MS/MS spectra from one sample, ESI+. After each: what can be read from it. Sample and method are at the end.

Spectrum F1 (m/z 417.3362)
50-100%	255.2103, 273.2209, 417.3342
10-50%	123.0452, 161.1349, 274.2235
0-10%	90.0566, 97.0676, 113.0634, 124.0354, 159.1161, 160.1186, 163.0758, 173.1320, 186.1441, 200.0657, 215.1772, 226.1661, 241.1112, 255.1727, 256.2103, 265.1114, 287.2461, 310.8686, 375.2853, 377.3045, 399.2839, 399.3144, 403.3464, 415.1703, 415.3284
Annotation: Ion C27H45O3+, likely [M+H]+ of C27H44O3; structure open. Retention 10.5 min.
Chance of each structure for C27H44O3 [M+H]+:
  Tigogenin, CC1CCC2(OC1)OC1CC3C4CCC5CC(O)CCC5(C)C4CCC3(C)C1C2C, p=0.26
  CC1=C(CCC(C)CO)OC2CC3C4CCC5CC(O)CCC5(C)C4CCC3(C)C12, p=0.21
  CC1CCC2(OC1)OC1CC3C4CCC5CCC(O)CC5(C)C4CCC3(C)C1C2C, p=0.12
  CC1CCC2(OC1)OC1CC3C4CCC5CCCCC5(CO)C4CCC3(C)C1C2C, p=0.04
  not listed, p=0.37
Annotated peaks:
  m/z 159.1161 C12H15+
  m/z 173.1320 C13H17+
  m/z 255.2103 C19H27+ (C8H18O3 lost)
  m/z 273.2209 C19H29O+ (C8H16O2 lost)
  m/z 377.3045 C24H41O3+ (C3H4 lost)

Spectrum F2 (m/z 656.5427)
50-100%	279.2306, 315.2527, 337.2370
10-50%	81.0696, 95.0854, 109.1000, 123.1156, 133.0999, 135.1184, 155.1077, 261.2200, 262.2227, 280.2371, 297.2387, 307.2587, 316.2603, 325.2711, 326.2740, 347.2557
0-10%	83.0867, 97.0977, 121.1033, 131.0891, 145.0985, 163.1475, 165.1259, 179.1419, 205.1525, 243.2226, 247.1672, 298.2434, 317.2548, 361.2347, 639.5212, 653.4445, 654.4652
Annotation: Best ion formula, uncertain: C38H74NO7+. This scan alone may not settle the call. Retention 10.8 min.
Annotated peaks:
  m/z 81.0696 C6H9+
  m/z 95.0854 C7H11+
  m/z 109.1000 C8H13+
  m/z 123.1156 C9H15+
  m/z 133.0999 C10H13+
  m/z 163.1475 C12H19+
  m/z 165.1259 C11H17O+
  m/z 179.1419 C12H19O+
  m/z 247.1672 C16H23O2+
  m/z 261.2200 C18H29O+
  m/z 279.2306 C18H31O2+
  m/z 315.2527 C18H35O4+
  m/z 325.2711 C20H37O3+
  m/z 337.2370 C20H33O4+
  m/z 347.2557 C22H35O3+

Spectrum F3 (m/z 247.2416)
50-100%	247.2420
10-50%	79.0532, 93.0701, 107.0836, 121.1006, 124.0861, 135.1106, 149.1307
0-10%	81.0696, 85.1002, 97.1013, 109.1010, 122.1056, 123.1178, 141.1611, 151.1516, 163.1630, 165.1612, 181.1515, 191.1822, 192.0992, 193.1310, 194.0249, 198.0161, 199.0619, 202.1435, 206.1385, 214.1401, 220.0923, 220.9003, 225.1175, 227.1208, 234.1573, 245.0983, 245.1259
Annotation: Best ion formula, uncertain: C18H31+. Retention 10.4 min.

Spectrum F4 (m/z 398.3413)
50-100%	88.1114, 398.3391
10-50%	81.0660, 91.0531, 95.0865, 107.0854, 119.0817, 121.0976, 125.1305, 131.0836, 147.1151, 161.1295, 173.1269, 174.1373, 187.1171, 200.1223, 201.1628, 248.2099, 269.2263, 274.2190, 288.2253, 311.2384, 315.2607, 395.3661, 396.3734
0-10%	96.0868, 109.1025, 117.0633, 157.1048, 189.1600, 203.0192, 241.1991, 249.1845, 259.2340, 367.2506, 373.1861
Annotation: Composition C27H44NO+; not identified further. Retention 10.7 min.

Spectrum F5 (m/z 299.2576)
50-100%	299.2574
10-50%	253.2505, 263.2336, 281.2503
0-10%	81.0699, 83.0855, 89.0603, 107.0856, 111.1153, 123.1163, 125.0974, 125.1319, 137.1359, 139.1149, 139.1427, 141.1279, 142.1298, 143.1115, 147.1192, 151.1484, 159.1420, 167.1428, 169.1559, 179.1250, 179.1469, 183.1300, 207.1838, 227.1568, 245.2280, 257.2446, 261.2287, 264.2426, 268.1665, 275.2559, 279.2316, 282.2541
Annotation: Composition C18H35O3+; not identified further. Retention 10.7 min.

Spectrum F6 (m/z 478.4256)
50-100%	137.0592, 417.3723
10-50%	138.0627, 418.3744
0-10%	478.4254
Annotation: Candidate ion formulas, none certain: C30H56NO3+ (score 0.77, explains 42%). Top candidate: [M+H]+ of C30H55NO3. Under C30H56NO3+: assigned ions: 417.3723 C28H49O2+, 137.0592 C8H9O2+. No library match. Retention 10.4 min.

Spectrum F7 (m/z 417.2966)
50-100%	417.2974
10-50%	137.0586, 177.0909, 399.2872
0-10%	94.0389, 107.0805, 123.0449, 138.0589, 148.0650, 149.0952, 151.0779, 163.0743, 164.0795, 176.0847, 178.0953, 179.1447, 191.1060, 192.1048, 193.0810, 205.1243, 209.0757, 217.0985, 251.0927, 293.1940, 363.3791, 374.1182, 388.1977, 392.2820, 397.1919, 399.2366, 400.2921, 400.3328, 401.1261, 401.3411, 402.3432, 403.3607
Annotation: Best ion formula, uncertain: C24H42NaO4+. Retention 10.4 min.
Annotated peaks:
  m/z 137.0586 C8H9O2+
  m/z 149.0952 C10H13O+
  m/z 163.0743 C10H11O2+
  m/z 177.0909 C11H13O2+
  m/z 191.1060 C12H15O2+
  m/z 399.2872 C24H40NaO3+ (H2O lost)
  m/z 417.2974 C24H42NaO4+ (precursor)

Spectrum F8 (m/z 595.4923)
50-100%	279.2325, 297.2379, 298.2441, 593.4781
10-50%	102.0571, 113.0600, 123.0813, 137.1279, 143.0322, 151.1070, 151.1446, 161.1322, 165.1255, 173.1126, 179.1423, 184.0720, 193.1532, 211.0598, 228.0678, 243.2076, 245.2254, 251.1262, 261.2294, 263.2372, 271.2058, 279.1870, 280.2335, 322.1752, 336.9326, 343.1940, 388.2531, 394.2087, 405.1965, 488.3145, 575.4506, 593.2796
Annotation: Best ion formula, uncertain: C36H67O6+. Some main peaks are unassigned, so the spectrum may be mixed. Retention 10.7 min.

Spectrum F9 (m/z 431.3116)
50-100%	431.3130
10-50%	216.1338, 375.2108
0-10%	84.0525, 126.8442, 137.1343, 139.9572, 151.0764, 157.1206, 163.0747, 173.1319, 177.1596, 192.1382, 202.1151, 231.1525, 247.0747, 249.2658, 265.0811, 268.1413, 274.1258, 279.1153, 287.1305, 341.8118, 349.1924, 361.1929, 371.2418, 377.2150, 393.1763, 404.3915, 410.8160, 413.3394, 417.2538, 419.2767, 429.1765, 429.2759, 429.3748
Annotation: Best ion formula, uncertain: C25H44NaO4+. Another ion of the same compound would help confirm this. Retention 10.8 min.

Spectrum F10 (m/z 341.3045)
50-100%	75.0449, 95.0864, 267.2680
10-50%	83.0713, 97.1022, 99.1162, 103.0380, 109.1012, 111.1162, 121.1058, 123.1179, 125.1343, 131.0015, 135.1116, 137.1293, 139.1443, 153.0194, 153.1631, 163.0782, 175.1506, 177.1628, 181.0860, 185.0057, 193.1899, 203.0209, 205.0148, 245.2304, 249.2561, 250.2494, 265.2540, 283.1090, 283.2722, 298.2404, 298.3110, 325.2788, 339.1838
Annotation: Composition C21H41O3+; not identified further. Retention 10.5 min.

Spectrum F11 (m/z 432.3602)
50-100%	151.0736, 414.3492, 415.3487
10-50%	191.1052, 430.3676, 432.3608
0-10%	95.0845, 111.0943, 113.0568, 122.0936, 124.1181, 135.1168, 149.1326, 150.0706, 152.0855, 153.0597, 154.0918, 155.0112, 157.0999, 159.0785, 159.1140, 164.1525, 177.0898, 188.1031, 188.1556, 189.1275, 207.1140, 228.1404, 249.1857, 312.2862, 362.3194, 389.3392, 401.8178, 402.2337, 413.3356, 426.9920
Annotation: Precursor loses H2O to 414.3492. By mass alone: 157.0999 C12H13+, 149.1326 C11H17+, 135.1168 C10H15+, 95.0845 C7H11+. No formula scored well. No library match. Retention 10.7 min.

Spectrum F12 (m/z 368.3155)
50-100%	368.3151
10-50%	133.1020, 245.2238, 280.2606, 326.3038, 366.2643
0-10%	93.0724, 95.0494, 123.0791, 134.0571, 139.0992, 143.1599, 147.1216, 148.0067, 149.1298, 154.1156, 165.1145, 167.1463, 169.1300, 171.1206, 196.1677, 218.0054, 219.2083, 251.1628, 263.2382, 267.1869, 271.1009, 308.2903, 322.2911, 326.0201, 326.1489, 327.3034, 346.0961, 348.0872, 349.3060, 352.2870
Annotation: Best ion formula, uncertain: C22H42NO3+. Retention 10.8 min.

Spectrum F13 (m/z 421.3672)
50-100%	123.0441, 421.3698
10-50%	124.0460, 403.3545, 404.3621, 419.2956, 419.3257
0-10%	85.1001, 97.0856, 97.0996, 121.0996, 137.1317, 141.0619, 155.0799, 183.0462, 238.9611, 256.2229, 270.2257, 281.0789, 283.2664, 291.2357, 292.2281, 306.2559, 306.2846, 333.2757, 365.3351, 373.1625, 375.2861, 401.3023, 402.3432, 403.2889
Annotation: Precursor loses H2O to 403.3545. By mass alone: 123.0441 C7H7O2+. No formula scored well. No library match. Retention 10.6 min.

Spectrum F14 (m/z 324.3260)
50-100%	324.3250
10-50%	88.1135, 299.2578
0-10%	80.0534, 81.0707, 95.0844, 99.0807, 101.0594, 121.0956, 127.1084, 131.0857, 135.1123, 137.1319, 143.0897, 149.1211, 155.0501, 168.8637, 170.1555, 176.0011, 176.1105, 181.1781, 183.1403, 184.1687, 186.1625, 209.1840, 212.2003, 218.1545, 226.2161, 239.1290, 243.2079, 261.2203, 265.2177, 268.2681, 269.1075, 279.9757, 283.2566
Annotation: By mass alone: 137.1319 C10H17+, 101.0594 C5H9O2+, 99.0807 C6H11O+, 95.0844 C7H11+. No formula scored well. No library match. Retention 10.5 min.

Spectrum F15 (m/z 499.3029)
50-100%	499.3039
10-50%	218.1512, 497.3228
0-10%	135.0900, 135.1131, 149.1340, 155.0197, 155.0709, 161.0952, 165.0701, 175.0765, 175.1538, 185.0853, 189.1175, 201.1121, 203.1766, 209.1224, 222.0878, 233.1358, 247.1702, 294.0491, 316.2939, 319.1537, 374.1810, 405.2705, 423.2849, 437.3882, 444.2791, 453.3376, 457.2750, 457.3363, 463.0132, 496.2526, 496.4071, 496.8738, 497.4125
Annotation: Composition C28H44NaO6+; not identified further. Another ion of the same compound would help confirm this. Retention 10.9 min.

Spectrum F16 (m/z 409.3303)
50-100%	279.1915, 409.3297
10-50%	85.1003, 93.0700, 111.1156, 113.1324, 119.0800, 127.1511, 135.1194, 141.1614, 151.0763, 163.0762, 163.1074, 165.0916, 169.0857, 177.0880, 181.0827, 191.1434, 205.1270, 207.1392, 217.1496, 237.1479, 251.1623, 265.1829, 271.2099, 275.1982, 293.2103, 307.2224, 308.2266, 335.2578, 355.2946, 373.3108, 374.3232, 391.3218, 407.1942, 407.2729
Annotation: Best ion formula, uncertain: C25H45O4+. Retention 10.8 min.

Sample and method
Source: Mus musculus
Mass spectrometer: Bruker impact HD (Q-TOF)
Preparation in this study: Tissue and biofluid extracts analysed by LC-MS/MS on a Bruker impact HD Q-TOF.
Time: embryonic day 17.5
Data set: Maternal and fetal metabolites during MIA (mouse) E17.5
Keywords: Microbiome, pregnancy, fetomaternal
